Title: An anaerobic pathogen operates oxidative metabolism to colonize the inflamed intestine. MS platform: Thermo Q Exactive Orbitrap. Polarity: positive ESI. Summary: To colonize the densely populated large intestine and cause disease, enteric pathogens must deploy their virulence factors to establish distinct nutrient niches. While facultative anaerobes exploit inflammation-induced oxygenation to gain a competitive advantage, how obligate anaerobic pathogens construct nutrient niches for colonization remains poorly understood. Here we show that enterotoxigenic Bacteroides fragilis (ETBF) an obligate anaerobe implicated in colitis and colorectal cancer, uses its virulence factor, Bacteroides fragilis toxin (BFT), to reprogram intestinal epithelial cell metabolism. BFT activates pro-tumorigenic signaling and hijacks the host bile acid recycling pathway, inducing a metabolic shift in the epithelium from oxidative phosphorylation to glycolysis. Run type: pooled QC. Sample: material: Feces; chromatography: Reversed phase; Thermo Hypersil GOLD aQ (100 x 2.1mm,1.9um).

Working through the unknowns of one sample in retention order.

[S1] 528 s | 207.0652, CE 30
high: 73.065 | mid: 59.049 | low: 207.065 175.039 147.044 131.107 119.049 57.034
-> Composition C11H11O4+; not identified further. The spectrum may be mixed.

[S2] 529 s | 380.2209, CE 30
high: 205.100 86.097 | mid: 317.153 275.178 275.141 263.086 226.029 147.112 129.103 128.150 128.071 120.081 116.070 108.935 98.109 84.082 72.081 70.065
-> Fragments with one fitting formula: 129.103 C6H13N2O+, 128.071 C6H10NO2+, 120.081 C8H10N+, 116.070 C5H10NO2+, 86.097 C5H12N+, 72.081 C4H10N+, 70.065 C4H8N+. Often a marker: 120.081 (phenylalanine immonium), 86.097 (leucine or isoleucine immonium), 70.065 (proline immonium); isomers are possible.

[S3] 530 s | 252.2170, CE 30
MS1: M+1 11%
high: 104.107 73.065 [C4H9O+ loss of C8H21NO3] 59.049 [C3H7O+ loss of C9H23NO3] | mid: 252.220 [precursor] 207.160 [C10H23O4+ loss of C2H7N] 178.039 167.035 144.962 136.062 131.107 [C7H15O2+ loss of C5H15NO2] 120.081 99.878 60.053 57.034 [C3H5O+ loss of C9H25NO3]
-> Composition C12H30NO4+; not identified further. Likely class: Organooxygen compounds. This scan alone may not settle the call. Confidence 0.91.

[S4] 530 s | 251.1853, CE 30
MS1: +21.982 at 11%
high: 59.049 [C3H7O+ loss of C9H20O4] | mid: 117.091 [C6H13O2+ loss of C6H14O3] | low: 251.186 [precursor] 213.826 175.133 57.034 [C3H5O+ loss of C9H22O4] 52.052
-> [M+H]+ of C12H26O5; best candidate, uncertain: Tetrapropylene glycol, CC(O)COC(C)COC(C)COC(C)CO. Likely class: Organooxygen compounds. Confidence 0.54.
Candidates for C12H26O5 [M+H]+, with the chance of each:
  Tetrapropylene glycol, CC(O)COC(C)COC(C)COC(C)CO: 0.54
  CC(O)COCC(C)OC(C)COCC(C)O: 0.07
  1-[2-[2-(2-hydroxypropoxy)propoxy]propoxy]propan-2-ol, CC(O)COCC(C)OCC(C)OCC(C)O: 0.06
  3-[3-[3-(3-hydroxypropoxy)propoxy]propoxy]propan-1-ol, OCCCOCCCOCCCOCCCO: 0.04
  other: 0.29

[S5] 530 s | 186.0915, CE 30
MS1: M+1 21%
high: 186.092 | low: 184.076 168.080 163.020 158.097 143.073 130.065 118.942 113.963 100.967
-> Ranked ion formulas (unconfirmed): C12H12NO+ 0.97. The first would be C12H11NO as [M+H]+. Assuming C12H12NO+: fragment formulas: 168.080 C12H10N+, 158.097 C11H12N+, 130.065 C9H8N+. Neutral losses: H2O to 168.080, CO to 158.097.

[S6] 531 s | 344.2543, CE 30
high: 86.097 [C5H12N+] | mid: 231.170 [C11H23N2O3+ loss of C6H11NO] 227.176 [C12H23N2O2+ loss of C5H11NO2] 213.160 [C11H21N2O2+ loss of C6H13NO2] 199.181 [C11H23N2O+ loss of C6H11NO3] 185.166 [C10H21N2O+ loss of C7H13NO3] 120.081 [C8H10N+] 72.081 [C4H10N+] 70.065 [C4H8N+] | low: 219.137 217.063 157.132 135.081 [C9H11O+] 104.053 89.061 84.081 [C5H10N+]
-> Tentatively Val-Leu-Ile, CCC(C)C(NC(=O)C(CC(C)C)NC(=O)C(N)C(C)C)C(=O)O or a related isomer (C17H33N3O4, [M+H]+). Likely class: Polypeptides. Confidence 0.50.

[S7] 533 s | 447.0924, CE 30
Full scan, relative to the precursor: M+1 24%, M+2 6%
high: 271.060 [C15H11O5+ loss of C6H8O6] | mid: 447.093 [precursor] | low: 233.149 187.145 120.081 86.097 84.081 74.060 72.081 70.065
-> C21H19O11+; most likely C21H18O11 as [M+H]+. No structure assigned. Confidence 0.86.

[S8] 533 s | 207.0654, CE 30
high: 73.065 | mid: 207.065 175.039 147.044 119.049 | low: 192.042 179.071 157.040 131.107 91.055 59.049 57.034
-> Composition C11H11O4+; not identified further. The spectrum may be mixed.

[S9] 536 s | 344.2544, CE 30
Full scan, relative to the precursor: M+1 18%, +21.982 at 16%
high: 213.160 [C11H21N2O2+ loss of C6H13NO2] 185.165 [C10H21N2O+ loss of C7H13NO3] 86.097 [C5H12N+] 72.081 [C4H10N+] | mid: 245.186 [C12H25N2O3+ loss of C5H9NO] 85.029 [C4H5O2+] | low: 344.252 [precursor] 326.241 239.128 148.004 137.096 [C9H13O+] 132.102 [C6H14NO2+] 119.085 [C9H11+] 95.086 [C7H11+] 84.081 [C5H10N+] 70.065 60.081 [C3H10N+] 55.055
-> Tentatively Val-Leu-Ile, CCC(C)C(NC(=O)C(CC(C)C)NC(=O)C(N)C(C)C)C(=O)O or a related isomer (C17H33N3O4, [M+H]+). Likely class: Polypeptides. Confidence 0.51.
Candidates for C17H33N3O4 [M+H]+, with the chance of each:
  Val-Ile-Ile, CCC(C)C(NC(=O)C(NC(=O)C(N)C(C)C)C(C)CC)C(=O)O: 0.06
  Val-Ile-Leu, CCC(C)C(NC(=O)C(N)C(C)C)C(=O)NC(CC(C)C)C(=O)O: 0.04
  Val-Leu-Ile, CCC(C)C(NC(=O)C(CC(C)C)NC(=O)C(N)C(C)C)C(=O)O: 0.03
  other: 0.87

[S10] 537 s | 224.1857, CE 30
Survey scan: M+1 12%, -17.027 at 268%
high: 73.065 [C4H9O+ loss of C6H17NO3] | mid: 207.160 [C10H23O4+ loss of NH3] 200.973 131.107 [C7H15O2+ loss of C3H11NO2] | low: 182.962 177.957 168.094 159.946 156.983 155.975 151.071 137.965 107.016 95.050 63.076 59.049 [C3H7O+ loss of C7H19NO3]
-> C10H26NO4+; most likely C10H22O4 as [M+NH4]+. No structure assigned. Likely class: Organooxygen compounds. This scan alone may not settle the call. Confidence 0.92.
Candidates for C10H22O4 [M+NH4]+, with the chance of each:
  COCC(C)OCC(C)OCC(C)O: 0.09
  3-[3-(3-methoxypropoxy)propoxy]propan-1-ol, COCCCOCCCOCCCO: 0.08
  other: 0.83

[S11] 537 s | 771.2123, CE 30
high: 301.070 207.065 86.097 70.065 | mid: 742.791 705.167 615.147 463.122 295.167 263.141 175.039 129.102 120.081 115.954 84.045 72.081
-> Fragments with one fitting formula: 129.102 C6H13N2O+, 120.081 C8H10N+, 86.097 C5H12N+, 84.045 C4H6NO+, 72.081 C4H10N+, 70.065 C4H8N+. Often a marker: 120.081 (phenylalanine immonium), 86.097 (leucine or isoleucine immonium), 84.045 (glutamate or glutamine fragment); isomers are possible.

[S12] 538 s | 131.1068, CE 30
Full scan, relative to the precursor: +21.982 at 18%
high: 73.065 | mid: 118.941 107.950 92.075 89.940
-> C7H15O2+; most likely C7H14O2 as [M+H]+. No structure assigned.

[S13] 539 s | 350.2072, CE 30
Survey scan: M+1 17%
high: 185.129 [C9H17N2O2+ loss of C9H11NO2] 86.097 [C5H12N+] | mid: 237.124 [C12H17N2O3+ loss of C6H11NO] 166.086 [C9H12NO2+ loss of C9H16N2O2] 157.134 [C8H17N2O+ loss of C10H11NO3] 120.081 [C8H10N+] | low: 350.205 [precursor] 237.149 234.147 185.100 163.074 157.807 84.081 72.081 70.065
-> Tentatively Ile-Ala-Phe, CCC(C)C(N)C(=O)NC(C)C(=O)NC(Cc1ccccc1)C(=O)O or a related isomer (C18H27N3O4, [M+H]+). Likely class: Polypeptides. Confidence 0.53.
Candidates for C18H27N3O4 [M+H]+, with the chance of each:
  Ile-Ala-Phe, CCC(C)C(N)C(=O)NC(C)C(=O)NC(Cc1ccccc1)C(=O)O: 0.42
  Leu-Ala-Phe, CC(C)CC(N)C(=O)NC(C)C(=O)NC(Cc1ccccc1)C(=O)O: 0.06
  other: 0.52

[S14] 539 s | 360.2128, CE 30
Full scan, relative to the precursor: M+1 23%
high: 201.124 [C9H17N2O3+ loss of C7H13NO3] 86.097 [C5H12N+] | mid: 229.118 [C10H17N2O4+ loss of C6H13NO2] 132.102 [C6H14NO2+] | low: 342.200 263.139 245.118 [C15H17O3+ loss of CH13N3O3] 208.065 208.045 201.102 183.113 155.117 [C8H15N2O+] 127.039 84.081 [C5H10N+] 72.081 [C4H10N+] 70.065 [C4H8N+]
-> Tentatively Asp-Ile-Ile, CCC(C)C(NC(=O)C(NC(=O)C(N)CC(=O)O)C(C)CC)C(=O)O or a related isomer (C16H29N3O6, [M+H]+). Confidence 0.51.

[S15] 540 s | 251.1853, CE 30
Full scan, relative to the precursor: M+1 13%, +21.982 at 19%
high: 59.049 [C3H7O+ loss of C9H20O4] | mid: 117.091 [C6H13O2+ loss of C6H14O3] | low: 251.184 [precursor] 210.158 175.133 94.032 57.034 [C3H5O+ loss of C9H22O4] 55.023
-> [M+H]+ of C12H26O5; best candidate, uncertain: Tetrapropylene glycol, CC(O)COC(C)COC(C)COC(C)CO. Likely class: Organooxygen compounds. Confidence 0.53.
Candidates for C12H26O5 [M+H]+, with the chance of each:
  Tetrapropylene glycol, CC(O)COC(C)COC(C)COC(C)CO: 0.53
  CC(O)COCC(C)OC(C)COCC(C)O: 0.07
  1-[2-[2-(2-hydroxypropoxy)propoxy]propoxy]propan-2-ol, CC(O)COCC(C)OCC(C)OCC(C)O: 0.06
  3-[3-[3-(3-hydroxypropoxy)propoxy]propoxy]propan-1-ol, OCCCOCCCOCCCOCCCO: 0.04
  other: 0.30

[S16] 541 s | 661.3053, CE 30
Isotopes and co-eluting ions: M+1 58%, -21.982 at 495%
high: 661.304 [precursor] | mid: 497.234 [C21H36N3NaO9+•] 455.228 455.079 400.184 [C19H27N3NaO5+] 398.206 [C20H29N3NaO4+] 358.173 [C17H25N3NaO4+] 86.097 [C5H12N+] 72.081 [C4H10N+] 70.065 [C4H8N+] | low: 617.267 [C29H42N2NaO11+ loss of CH4N2] 563.329 499.248 301.152 [C15H22N2NaO3+] 229.047 [C11H10NaO4+] 203.032 136.076 [C8H10NO+] 84.081 [C5H10N+]
-> C30H46N4NaO11+; most likely C30H46N4O11 as [M+Na]+. No structure assigned. This scan alone may not settle the call. Confidence 0.85.
Candidates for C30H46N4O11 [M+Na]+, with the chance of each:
  CC(C)CC(NC(=O)C(NCC(=O)C(O)C(O)C(O)CO)C(C)O)C(=O)NC(Cc1ccccc1)C(=O)N1CCCC1C(=O)O (in silico): 0.08
  CC(C)CC(NC(=O)C1CCCN1C(=O)C(NCC(=O)C(O)C(O)C(O)CO)C(C)O)C(=O)NC(Cc1ccccc1)C(=O)O (in silico): 0.06
  other: 0.86

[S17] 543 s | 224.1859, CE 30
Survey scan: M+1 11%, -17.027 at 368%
high: 73.065 [C4H9O+ loss of C6H17NO3] | mid: 207.159 [C10H23O4+ loss of NH3] 200.972 178.086 131.107 [C7H15O2+ loss of C3H11NO2] | low: 212.078 207.065 182.962 177.957 175.039 159.946 156.997 156.982 155.975 150.091 137.964 134.097 59.049 [C3H7O+ loss of C7H19NO3]
-> C10H26NO4+; most likely C10H22O4 as [M+NH4]+. No structure assigned. Likely class: Organooxygen compounds. This scan alone may not settle the call. Confidence 0.92.
Candidates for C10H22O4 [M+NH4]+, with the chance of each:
  COCC(C)OCC(C)OCC(C)O: 0.09
  3-[3-(3-methoxypropoxy)propoxy]propan-1-ol, COCCCOCCCOCCCO: 0.08
  other: 0.83

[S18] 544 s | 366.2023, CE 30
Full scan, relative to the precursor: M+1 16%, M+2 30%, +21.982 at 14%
high: 207.113 [C11H15N2O2+ loss of C7H13NO3] | mid: 235.108 [C12H15N2O3+ loss of C6H13NO2] 162.092 [C10H12NO+] 120.081 [C8H10N+] 86.097 [C5H12N+] | low: 324.170 322.191 279.147 261.137 253.153 208.109 [C10H14N3O2+ loss of C8H14O3] 144.081 132.102 [C6H14NO2+] 87.056 [C3H7N2O+] 84.081 [C5H10N+] 72.081 [C4H10N+] 70.065 60.045 [C2H6NO+]
-> C18H28N3O5+; most likely C18H27N3O5 as [M+H]+. No structure assigned. Likely class: Polypeptides. Confidence 0.97.
Candidates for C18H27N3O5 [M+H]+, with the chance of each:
  Ser-Phe-Leu, CC(C)CC(NC(=O)C(Cc1ccccc1)NC(=O)C(N)CO)C(=O)O: 0.20
  Ser-Phe-Ile, CCC(C)C(NC(=O)C(Cc1ccccc1)NC(=O)C(N)CO)C(=O)O: 0.14
  other: 0.66

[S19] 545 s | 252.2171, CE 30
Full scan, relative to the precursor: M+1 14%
high: 104.108 73.065 [C4H9O+ loss of C8H21NO3] 60.053 59.049 [C3H7O+ loss of C9H23NO3] | mid: 227.937 207.159 [C10H23O4+ loss of C2H7N] 183.142 144.962 104.114 56.900
-> Composition C12H30NO4+; not identified further. Likely class: Organooxygen compounds. This scan alone may not settle the call. Confidence 0.91.

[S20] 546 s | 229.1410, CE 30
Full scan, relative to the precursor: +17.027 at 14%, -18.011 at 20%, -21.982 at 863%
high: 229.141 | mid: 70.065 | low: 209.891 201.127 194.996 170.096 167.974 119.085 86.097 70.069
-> Fragments with one fitting formula: 86.097 C5H12N+, 70.065 C4H8N+. Often a marker: 86.097 (leucine or isoleucine immonium), 70.065 (proline immonium); isomers are possible.

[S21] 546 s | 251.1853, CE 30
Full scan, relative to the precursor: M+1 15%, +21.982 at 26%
high: 59.049 [C3H7O+ loss of C9H20O4] | mid: 117.091 [C6H13O2+ loss of C6H14O3] | low: 251.186 [precursor] 233.154 215.144 208.160 187.148 187.095 175.133 154.847 131.085 121.065 119.086 105.069 99.080 81.070 81.034 57.034 [C3H5O+ loss of C9H22O4]
-> [M+H]+ of C12H26O5; best candidate, uncertain: Tetrapropylene glycol, CC(O)COC(C)COC(C)COC(C)CO. Likely class: Organooxygen compounds. Confidence 0.52.
Candidates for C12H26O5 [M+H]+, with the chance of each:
  Tetrapropylene glycol, CC(O)COC(C)COC(C)COC(C)CO: 0.52
  CC(O)COCC(C)OC(C)COCC(C)O: 0.07
  1-[2-[2-(2-hydroxypropoxy)propoxy]propoxy]propan-2-ol, CC(O)COCC(C)OCC(C)OCC(C)O: 0.06
  3-[3-[3-(3-hydroxypropoxy)propoxy]propoxy]propan-1-ol, OCCCOCCCOCCCOCCCO: 0.04
  other: 0.31

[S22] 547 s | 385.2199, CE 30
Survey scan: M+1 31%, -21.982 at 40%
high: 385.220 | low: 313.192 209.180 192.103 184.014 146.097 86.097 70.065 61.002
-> Fragments with one fitting formula: 86.097 C5H12N+, 70.065 C4H8N+. Often a marker: 86.097 (leucine or isoleucine immonium), 70.065 (proline immonium); isomers are possible.

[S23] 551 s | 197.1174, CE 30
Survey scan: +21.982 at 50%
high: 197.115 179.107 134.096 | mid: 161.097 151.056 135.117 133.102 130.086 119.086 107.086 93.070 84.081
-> Neutral losses: H2O to 179.107, 2 H2O to 161.097, CH2O2 + H2O to 133.102. Fragments with one fitting formula: 135.117 C10H15+, 134.096 C9H12N+, 133.102 C10H13+, 130.086 C6H12NO2+, 119.086 C9H11+, 107.086 C8H11+, 93.070 C7H9+.

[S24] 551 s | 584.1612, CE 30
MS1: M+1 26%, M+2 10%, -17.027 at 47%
high: 177.055 [C10H9O3+] | mid: 181.050 [C9H9O4+] 145.028 [C9H5O2+] 86.097 70.065 | low: 479.257 315.961 206.119 195.089 178.062 177.087 136.076 120.081 110.072 84.081 84.045 72.081 60.045
-> Best ion formula, uncertain: C25H30NO15+. Confidence 0.87.

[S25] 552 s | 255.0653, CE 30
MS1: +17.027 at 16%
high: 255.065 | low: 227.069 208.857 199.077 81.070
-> Composition C15H11O4+; not identified further.
